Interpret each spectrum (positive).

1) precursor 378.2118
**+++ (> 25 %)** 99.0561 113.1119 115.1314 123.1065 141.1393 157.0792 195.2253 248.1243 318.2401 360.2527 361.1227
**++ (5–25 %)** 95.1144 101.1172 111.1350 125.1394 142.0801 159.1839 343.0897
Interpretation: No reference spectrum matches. No confident formula. Low-mass fragments fit 141.1393 C8H17N2+, 99.0561 C4H7N2O+. tR 8.3 min.

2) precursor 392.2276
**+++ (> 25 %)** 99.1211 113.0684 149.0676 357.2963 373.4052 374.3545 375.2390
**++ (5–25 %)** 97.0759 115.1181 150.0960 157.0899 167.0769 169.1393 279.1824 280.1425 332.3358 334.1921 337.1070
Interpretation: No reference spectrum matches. No confident formula. Low-mass fragments fit 97.0759 C5H9N2+. tR 9.8 min.

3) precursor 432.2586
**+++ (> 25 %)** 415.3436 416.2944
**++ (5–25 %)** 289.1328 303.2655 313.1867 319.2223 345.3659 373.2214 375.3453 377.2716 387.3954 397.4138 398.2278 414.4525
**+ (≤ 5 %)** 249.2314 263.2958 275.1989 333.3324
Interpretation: Tentative composition C21H38NO8+. This scan alone may not settle the call. Much of the strong signal is not assigned to this ion. tR 8.8 min.

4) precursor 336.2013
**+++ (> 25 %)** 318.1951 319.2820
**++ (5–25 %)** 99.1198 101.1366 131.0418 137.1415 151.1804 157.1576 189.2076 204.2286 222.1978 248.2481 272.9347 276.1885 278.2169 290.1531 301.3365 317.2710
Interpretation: Tentative composition C15H30NO7+. This ion alone may not settle the call. Much of the strong signal is not assigned to this ion. tR 9.2 min.

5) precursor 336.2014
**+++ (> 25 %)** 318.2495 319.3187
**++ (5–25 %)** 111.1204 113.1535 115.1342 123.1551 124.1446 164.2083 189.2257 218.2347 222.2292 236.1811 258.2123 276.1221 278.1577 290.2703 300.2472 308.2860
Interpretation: Tentative composition C15H30NO7+. This ion alone may not settle the call. Much of the strong signal is not assigned to this ion. tR 10.4 min.

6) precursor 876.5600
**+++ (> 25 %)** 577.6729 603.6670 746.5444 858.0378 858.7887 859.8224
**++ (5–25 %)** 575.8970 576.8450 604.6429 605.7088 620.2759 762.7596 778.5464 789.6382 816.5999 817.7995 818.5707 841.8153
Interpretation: Tentative composition C45H83NO13P+. Much of the strong signal is not assigned to this ion. tR 15.2 min.

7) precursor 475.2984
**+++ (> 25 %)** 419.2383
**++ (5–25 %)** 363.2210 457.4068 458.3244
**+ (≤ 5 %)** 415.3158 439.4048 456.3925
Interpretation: Ion formula C28H44O4P+; adduct and structure open. This scan alone may not settle the call. tR 7.2 min.

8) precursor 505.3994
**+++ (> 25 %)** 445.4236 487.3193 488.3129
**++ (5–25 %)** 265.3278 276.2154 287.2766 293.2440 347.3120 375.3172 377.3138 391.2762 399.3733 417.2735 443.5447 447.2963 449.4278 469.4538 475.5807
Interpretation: Tentative composition C30H53N2O4+. This scan alone may not settle the call. Much of the strong signal is not assigned to this ion. tR 15.8 min.

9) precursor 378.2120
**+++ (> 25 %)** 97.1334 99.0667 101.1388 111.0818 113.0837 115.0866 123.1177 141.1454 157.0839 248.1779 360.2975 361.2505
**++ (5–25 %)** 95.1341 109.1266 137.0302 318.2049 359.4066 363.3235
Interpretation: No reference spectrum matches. No confident formula. Low-mass fragments fit 115.0866 C5H11N2O+, 99.0667 C3H7N4+. tR 1.9 min.

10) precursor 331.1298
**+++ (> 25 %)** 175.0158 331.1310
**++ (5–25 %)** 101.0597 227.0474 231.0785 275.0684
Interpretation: Tentative composition C15H24O6P+. tR 4.7 min.
Chance of each structure for C15H23O6P [M+H]+: CCCCOP(=O)(OCC1(CO)COC1)Oc1ccccc1 (in silico): 0.15; not listed: 0.85
Annotated peaks: 331.1310 precursor; 275.0684 C11H16O6P+ (C4H8 lost); 231.0785 C10H16O4P+; 227.0474 C10H12O4P+; 175.0158 C6H8O4P+; 101.0597 C5H9O2+

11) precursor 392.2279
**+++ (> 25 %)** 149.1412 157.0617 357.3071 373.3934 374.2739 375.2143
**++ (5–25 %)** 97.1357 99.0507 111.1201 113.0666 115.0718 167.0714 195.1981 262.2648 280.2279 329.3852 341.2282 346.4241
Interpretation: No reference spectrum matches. No confident formula. tR 9.0 min.

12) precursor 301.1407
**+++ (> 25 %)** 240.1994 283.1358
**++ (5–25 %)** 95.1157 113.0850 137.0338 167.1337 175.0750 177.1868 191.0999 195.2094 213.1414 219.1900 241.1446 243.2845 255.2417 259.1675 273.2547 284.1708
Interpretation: Tentative composition C16H22NaO4+. Much of the strong signal is not assigned to this ion. tR 5.3 min.

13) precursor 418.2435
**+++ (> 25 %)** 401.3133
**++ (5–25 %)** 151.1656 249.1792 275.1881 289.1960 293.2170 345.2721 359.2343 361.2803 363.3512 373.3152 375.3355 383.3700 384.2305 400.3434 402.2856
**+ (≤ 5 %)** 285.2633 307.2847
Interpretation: Tentative composition C20H36NO8+. This scan alone may not settle the call. Much of the strong signal is not assigned to this ion. tR 11.3 min.

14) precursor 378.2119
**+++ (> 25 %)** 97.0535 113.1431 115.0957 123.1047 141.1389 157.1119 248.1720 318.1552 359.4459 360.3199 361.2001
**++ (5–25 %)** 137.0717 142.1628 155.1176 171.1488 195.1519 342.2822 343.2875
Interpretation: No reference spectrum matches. No confident formula. Low-mass fragments fit 141.1389 C8H17N2+, 137.0717 C7H9N2O+. tR 15.2 min.

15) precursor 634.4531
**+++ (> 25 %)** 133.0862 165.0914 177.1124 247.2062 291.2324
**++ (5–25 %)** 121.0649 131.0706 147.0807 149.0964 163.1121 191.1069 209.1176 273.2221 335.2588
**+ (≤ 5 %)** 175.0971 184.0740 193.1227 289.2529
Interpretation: Tentatively Nonoxynol-9, CCCCCCCCCc1ccc(OCCOCCOCCOCCOCCOCCOCCOCCOCCO)cc1 (C33H60O10, [M+NH4]+). Likely class: Phenol ethers. tR 6.6 min.
Chance of each structure for C33H60O10 [M+NH4]+: Nonoxynol-9, CCCCCCCCCc1ccc(OCCOCCOCCOCCOCCOCCOCCOCCOCCO)cc1: 0.52; CCC(C)CCC(CC)c1ccc(OCCOCCOCCOCCOCCOCCOCCOCCOCCO)cc1: 0.07; CCC(C)CC(C)(CC)c1ccc(OCCOCCOCCOCCOCCOCCOCCOCCOCCO)cc1: 0.06; CCCCCCC(C)(C)c1ccc(OCCOCCOCCOCCOCCOCCOCCOCCOCCO)cc1: 0.05; not listed: 0.30
Annotated peaks: 335.2588 C21H35O3+; 291.2324 C19H31O2+; 273.2221 C19H29O+; 247.2062 C17H27O+; 209.1176 C12H17O3+; 191.1069 C12H15O2+; 177.1124 C8H17O4+; 165.0914 C10H13O2+; 163.1121 C11H15O+; 149.0964 C10H13O+; 147.0807 C10H11O+; 133.0862 C6H13O3+; 131.0706 C6H11O3+; 121.0649 C8H9O+

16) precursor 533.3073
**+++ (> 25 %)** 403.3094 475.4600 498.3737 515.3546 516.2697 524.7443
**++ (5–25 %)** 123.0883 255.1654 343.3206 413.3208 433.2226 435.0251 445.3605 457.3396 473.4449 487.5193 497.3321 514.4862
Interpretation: Tentative composition C28H46NaO8+. This scan alone may not settle the call. Much of the strong signal is not assigned to this ion. tR 2.3 min.

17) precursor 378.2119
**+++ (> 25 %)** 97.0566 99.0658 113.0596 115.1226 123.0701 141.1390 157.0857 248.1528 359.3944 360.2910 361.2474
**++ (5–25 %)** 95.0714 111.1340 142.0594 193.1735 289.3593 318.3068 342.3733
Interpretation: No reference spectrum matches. No confident formula. Low-mass fragments fit 141.1390 C8H17N2+, 115.1226 C6H15N2+, 113.0596 C6H9O2+. tR 14.9 min.

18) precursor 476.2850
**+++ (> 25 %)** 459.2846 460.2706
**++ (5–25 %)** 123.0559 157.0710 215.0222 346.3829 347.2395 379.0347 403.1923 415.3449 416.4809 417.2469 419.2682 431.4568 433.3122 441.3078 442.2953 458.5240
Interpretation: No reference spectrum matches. No confident formula. Low-mass fragments fit 123.0559 C6H7N2O+. tR 1.4 min.

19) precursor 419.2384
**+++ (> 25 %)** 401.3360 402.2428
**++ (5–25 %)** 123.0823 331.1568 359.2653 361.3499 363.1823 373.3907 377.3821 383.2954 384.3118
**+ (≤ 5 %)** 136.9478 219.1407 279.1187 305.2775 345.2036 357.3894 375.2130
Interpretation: Tentative composition C22H36NaO6+. This scan alone may not settle the call. Much of the strong signal is not assigned to this ion. tR 9.0 min.

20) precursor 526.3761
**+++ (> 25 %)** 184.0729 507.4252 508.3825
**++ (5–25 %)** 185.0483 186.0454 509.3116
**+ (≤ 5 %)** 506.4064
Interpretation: Tentative composition C26H55NO7P+. What was isolated is the M+2 isotope of that ion. tR 9.3 min.

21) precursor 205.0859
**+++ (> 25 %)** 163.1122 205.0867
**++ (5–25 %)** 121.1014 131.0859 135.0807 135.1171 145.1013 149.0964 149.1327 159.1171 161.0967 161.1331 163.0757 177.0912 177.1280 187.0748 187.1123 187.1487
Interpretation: Tentative composition C12H13O3+. This spectrum alone may not be enough to confirm it. tR 4.5 min.

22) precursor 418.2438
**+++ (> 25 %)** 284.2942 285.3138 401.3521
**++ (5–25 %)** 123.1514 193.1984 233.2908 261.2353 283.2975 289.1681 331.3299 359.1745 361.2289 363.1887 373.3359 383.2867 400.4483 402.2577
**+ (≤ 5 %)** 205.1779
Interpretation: Tentative composition C20H36NO8+. This scan alone may not settle the call. Much of the strong signal is not assigned to this ion. tR 9.2 min.

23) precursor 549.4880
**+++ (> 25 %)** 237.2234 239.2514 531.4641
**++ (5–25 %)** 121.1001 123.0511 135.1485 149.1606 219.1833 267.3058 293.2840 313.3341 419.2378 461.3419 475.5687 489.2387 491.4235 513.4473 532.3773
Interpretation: Ion formula C35H65O4+; adduct and structure open. This scan alone may not settle the call. tR 15.0 min.

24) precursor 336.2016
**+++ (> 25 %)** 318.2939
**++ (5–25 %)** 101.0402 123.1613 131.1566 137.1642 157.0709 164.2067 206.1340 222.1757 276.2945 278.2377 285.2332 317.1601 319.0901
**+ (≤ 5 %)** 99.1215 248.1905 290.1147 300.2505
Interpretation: Tentative composition C15H30NO7+. This ion alone may not settle the call. Much of the strong signal is not assigned to this ion. tR 4.5 min.

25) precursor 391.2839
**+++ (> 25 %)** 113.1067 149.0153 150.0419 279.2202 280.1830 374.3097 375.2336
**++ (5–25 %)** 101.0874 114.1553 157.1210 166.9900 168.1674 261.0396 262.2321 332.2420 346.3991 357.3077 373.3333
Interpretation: Tentative composition C24H39O4+. This scan alone may not settle the call. Much of the strong signal is not assigned to this ion. tR 12.7 min.

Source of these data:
Species: Homo sapiens
Mass spectrometer: LTQ Orbitrap Velos
Preparation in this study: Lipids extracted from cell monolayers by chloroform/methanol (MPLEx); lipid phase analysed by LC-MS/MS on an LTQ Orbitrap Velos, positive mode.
Sample: treatment: Ebola virus infection; material: hepatocarcinoma cell line cells; time: 24 h; method: lipidomics LC-MS/MS positive mode, LTQ Orbitrap Velos; extract: chloroform/methanol lipid phase (MPLEx)
Study: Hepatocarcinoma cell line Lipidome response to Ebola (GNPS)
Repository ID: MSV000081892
